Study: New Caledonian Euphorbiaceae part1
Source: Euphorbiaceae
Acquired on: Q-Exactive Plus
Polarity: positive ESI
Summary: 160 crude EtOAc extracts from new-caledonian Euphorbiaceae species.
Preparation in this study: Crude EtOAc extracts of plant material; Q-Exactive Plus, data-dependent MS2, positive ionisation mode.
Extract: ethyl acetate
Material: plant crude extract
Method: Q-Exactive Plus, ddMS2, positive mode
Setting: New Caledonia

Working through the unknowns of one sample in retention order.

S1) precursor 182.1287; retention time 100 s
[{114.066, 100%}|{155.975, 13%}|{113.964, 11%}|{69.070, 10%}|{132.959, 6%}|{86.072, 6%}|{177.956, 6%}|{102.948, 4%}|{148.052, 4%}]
Fragments with one fitting formula: 114.066 C4H8N3O+, 86.072 C3H8N3+, 69.070 C5H9+.

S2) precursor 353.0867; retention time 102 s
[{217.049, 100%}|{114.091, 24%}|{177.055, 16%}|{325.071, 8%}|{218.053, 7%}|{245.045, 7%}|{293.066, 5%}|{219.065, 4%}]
Fragments with one fitting formula: 114.091 C6H12NO+.

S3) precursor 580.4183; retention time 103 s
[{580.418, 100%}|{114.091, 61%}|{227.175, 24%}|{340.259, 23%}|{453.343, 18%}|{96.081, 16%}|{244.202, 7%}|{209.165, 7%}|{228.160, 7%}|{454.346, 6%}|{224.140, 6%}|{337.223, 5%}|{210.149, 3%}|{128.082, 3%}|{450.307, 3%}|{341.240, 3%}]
Fragments with one fitting formula: 114.091 C6H12NO+, 96.081 C6H10N+.
